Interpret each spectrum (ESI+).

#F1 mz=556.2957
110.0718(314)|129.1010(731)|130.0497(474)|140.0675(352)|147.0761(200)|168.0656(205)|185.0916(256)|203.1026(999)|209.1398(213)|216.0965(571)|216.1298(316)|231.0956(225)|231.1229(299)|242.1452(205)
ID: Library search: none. No confident formula. Small ions: 130.0497 C5H8NO3+. It comes off at 3.6 min.

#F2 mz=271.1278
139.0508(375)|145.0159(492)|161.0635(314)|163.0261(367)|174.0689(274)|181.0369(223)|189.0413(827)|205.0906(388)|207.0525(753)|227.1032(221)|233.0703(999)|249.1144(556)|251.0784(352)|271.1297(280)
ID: Likely calcium adduct ion: CaC9H24N2O3Na+. It comes off at 3.7 min.

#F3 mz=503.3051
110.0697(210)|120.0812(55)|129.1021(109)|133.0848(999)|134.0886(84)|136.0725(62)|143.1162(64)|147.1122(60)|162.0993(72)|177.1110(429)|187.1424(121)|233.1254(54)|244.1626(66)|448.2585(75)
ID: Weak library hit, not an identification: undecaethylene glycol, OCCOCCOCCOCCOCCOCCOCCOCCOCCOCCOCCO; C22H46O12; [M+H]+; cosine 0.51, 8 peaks. No confident formula. Small ions: 120.0812 C8H10N+. It comes off at 3.7 min.

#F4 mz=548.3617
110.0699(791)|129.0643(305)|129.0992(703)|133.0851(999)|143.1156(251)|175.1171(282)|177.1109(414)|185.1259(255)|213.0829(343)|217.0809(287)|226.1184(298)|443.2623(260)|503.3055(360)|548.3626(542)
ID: Tentative composition C24H54NO12+. This spectrum alone may not be enough to confirm it. It comes off at 3.7 min.

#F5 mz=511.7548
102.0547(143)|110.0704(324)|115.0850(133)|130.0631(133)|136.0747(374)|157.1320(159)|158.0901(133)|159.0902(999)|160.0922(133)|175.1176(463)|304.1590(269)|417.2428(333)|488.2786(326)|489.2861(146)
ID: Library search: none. No confident formula. Small ions: 115.0850 C5H11N2O+, 102.0547 C4H8NO2+. It comes off at 3.7 min.

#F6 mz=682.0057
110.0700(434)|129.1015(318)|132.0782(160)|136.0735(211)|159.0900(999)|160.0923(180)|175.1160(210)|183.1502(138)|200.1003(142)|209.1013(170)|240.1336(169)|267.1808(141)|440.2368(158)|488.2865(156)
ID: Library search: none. No confident formula. It comes off at 3.7 min.

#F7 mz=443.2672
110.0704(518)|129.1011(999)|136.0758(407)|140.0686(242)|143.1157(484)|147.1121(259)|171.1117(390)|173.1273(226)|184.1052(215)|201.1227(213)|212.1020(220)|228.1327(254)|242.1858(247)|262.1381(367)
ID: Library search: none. No confident formula. Small ions: 136.0758 C8H10NO+. Often a marker: 136.0758 (tyrosine immonium); isomers are possible. It comes off at 3.7 min.

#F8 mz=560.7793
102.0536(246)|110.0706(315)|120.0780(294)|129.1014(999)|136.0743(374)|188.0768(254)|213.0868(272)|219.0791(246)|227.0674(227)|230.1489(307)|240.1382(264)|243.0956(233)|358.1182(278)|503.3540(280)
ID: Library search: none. No confident formula. Small ions: 102.0536 C4H8NO2+. It comes off at 3.7 min.

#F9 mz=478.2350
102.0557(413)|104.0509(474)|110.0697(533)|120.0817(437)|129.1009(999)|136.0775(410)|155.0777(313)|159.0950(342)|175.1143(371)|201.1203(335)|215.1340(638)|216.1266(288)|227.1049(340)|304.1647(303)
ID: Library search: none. No confident formula. Small ions: 102.0557 C4H8NO2+. It comes off at 3.7 min.

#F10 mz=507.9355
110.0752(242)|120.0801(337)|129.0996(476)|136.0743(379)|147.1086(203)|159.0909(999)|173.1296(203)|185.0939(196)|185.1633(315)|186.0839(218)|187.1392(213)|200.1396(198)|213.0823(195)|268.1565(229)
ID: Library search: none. No confident formula. Small ions: 120.0801 C8H10N+. Often a marker: 120.0801 (phenylalanine immonium); isomers are possible. It comes off at 3.7 min.

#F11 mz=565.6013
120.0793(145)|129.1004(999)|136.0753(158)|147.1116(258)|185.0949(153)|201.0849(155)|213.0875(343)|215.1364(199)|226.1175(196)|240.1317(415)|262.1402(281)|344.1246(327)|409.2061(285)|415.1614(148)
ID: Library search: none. No confident formula. It comes off at 4.0 min.

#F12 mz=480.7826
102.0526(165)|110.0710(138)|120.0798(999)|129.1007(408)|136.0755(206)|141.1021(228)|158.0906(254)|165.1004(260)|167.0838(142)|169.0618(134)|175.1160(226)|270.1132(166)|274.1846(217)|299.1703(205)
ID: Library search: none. No confident formula. Small ions: 120.0798 C8H10N+. Often a marker: 120.0798 (phenylalanine immonium); isomers are possible. It comes off at 4.0 min.

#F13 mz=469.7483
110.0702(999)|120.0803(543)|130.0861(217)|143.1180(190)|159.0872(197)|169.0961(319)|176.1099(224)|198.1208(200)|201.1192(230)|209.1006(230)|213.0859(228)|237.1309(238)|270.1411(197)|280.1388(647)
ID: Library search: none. No confident formula. Small ions: 143.1180 C7H15N2O+, 120.0803 C8H10N+. Often a marker: 120.0803 (phenylalanine immonium); isomers are possible. It comes off at 4.0 min.

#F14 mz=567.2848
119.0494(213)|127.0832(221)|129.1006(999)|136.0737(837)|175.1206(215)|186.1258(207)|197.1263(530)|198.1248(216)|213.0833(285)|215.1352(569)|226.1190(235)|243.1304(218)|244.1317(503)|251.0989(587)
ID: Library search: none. No confident formula. It comes off at 4.0 min.

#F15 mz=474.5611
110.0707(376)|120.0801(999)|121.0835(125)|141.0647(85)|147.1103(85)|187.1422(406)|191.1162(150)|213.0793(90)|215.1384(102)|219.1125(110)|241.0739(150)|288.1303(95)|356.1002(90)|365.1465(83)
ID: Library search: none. No confident formula. Small ions: 120.0801 C8H10N+. Often a marker: 120.0801 (phenylalanine immonium); isomers are possible. It comes off at 4.0 min.

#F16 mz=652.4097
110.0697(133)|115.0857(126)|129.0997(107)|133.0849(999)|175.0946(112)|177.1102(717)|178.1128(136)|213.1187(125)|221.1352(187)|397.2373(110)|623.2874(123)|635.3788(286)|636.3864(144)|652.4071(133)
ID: Likely HO-PEG14-OH, OCCOCCOCCOCCOCCOCCOCCOCCOCCOCCOCCOCCOCCOCCO (C28H58O15, [M+NH4]+). Class: Organooxygen compounds. It comes off at 4.0 min.
Ranked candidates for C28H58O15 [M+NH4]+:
HO-PEG14-OH, OCCOCCOCCOCCOCCOCCOCCOCCOCCOCCOCCOCCOCCOCCO (0.85)
other (0.15)

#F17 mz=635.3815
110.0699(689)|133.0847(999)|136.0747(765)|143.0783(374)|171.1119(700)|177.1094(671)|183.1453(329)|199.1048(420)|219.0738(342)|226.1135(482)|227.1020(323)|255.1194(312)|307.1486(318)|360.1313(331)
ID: Tentative composition C28H59O15+. A better scan would help confirm this. Much of the strong signal is not assigned to this ion. It comes off at 4.0 min.

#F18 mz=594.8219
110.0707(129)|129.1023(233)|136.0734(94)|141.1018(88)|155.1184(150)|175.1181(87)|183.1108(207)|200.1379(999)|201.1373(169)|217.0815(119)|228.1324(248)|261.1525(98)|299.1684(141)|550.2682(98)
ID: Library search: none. No confident formula. Small ions: 129.1023 C6H13N2O+. It comes off at 4.1 min.

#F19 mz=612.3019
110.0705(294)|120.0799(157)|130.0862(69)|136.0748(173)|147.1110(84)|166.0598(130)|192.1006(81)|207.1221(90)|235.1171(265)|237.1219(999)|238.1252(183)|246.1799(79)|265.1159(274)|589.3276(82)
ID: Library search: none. No confident formula. Small ions: 147.1110 C6H15N2O2+, 120.0799 C8H10N+. Often a marker: 120.0799 (phenylalanine immonium); isomers are possible. It comes off at 4.1 min.

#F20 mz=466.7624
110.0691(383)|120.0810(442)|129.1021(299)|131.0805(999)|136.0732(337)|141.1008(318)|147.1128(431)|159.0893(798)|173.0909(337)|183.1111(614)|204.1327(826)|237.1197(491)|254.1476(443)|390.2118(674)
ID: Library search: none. No confident formula. Small ions: 120.0810 C8H10N+. Often a marker: 120.0810 (phenylalanine immonium); isomers are possible. It comes off at 4.1 min.

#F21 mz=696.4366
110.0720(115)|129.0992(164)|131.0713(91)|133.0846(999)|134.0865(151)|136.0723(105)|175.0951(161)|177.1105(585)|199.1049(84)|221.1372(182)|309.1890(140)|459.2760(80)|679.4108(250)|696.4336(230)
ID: Assigned ions: 679.4108 C30H63O16+, 309.1890 C14H29O7+, 221.1372 C10H21O5+, 177.1105 C8H17O4+, 175.0951 C8H15O4+, 133.0846 C6H13O3+. Likely HO-PEG15-OH, OCCOCCOCCOCCOCCOCCOCCOCCOCCOCCOCCOCCOCCOCCOCCO (C30H62O16, [M+NH4]+). It comes off at 4.2 min.
Ranked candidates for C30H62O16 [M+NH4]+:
HO-PEG15-OH, OCCOCCOCCOCCOCCOCCOCCOCCOCCOCCOCCOCCOCCOCCOCCO (0.89)
other (0.11)

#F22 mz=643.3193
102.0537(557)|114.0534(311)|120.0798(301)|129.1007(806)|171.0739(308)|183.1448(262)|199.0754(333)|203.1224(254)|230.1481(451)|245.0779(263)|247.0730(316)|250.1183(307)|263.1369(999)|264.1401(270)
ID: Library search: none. No confident formula. Small ions: 120.0798 C8H10N+, 102.0537 C4H8NO2+. Often a marker: 120.0798 (phenylalanine immonium); isomers are possible. It comes off at 4.3 min.

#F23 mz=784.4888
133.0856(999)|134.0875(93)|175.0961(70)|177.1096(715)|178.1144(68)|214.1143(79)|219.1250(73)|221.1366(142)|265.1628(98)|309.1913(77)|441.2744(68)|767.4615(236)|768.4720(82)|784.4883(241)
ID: Fragment formulas: 767.4615 C34H71O18+, 221.1366 C10H21O5+, 177.1096 C8H17O4+, 133.0856 C6H13O3+. Likely HO-PEG17-OH, OCCOCCOCCOCCOCCOCCOCCOCCOCCOCCOCCOCCOCCOCCOCCOCCOCCO or a close isomer (C34H70O18, [M+NH4]+). Class: Organooxygen compounds. It comes off at 4.4 min.
Ranked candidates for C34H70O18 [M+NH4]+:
HO-PEG17-OH, OCCOCCOCCOCCOCCOCCOCCOCCOCCOCCOCCOCCOCCOCCOCCOCCOCCO (0.34)
other (0.66)

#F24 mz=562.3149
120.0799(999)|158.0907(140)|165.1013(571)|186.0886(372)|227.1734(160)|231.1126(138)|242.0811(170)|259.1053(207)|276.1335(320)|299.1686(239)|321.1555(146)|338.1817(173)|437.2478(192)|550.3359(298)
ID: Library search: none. No confident formula. Small ions: 120.0799 C8H10N+. Often a marker: 120.0799 (phenylalanine immonium); isomers are possible. It comes off at 4.4 min.

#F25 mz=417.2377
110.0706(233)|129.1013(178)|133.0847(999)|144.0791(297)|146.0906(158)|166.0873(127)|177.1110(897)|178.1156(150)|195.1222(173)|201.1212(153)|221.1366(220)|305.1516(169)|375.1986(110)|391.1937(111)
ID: Tentative composition C23H33N2O5+. A better scan would help confirm this. It comes off at 4.5 min.

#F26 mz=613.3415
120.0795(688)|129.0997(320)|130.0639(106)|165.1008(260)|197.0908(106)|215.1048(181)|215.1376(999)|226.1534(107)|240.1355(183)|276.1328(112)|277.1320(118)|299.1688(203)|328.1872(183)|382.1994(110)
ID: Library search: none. No confident formula. It comes off at 4.5 min.

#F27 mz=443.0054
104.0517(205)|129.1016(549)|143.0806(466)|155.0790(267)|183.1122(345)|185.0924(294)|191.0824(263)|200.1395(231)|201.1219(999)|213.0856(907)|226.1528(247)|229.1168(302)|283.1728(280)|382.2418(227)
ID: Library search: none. Formula candidates: C15H21BrKN2O4S+ 0.32. It comes off at 4.5 min.

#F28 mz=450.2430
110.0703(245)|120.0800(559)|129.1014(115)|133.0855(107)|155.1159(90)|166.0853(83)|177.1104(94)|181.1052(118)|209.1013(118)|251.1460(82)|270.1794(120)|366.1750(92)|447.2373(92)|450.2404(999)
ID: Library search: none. No confident formula. Mass differences fit C6H12O6 to 270.1794. Small ions: 120.0800 C8H10N+. Often a marker: 120.0800 (phenylalanine immonium); isomers are possible. It comes off at 4.6 min.

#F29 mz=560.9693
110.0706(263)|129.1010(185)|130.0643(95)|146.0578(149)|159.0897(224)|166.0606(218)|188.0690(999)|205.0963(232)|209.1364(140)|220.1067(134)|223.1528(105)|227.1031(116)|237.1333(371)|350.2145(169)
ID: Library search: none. No confident formula. Small ions: 130.0643 C9H8N+. It comes off at 4.6 min.

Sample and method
Species: Homo sapiens
MS platform: maXis
Preparation in this study: 2013 protocol into aqueous and organic fractions; UPLC-QTOF MS on a maXis instrument.
Sample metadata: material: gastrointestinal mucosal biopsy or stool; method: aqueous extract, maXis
Project: Human dataset
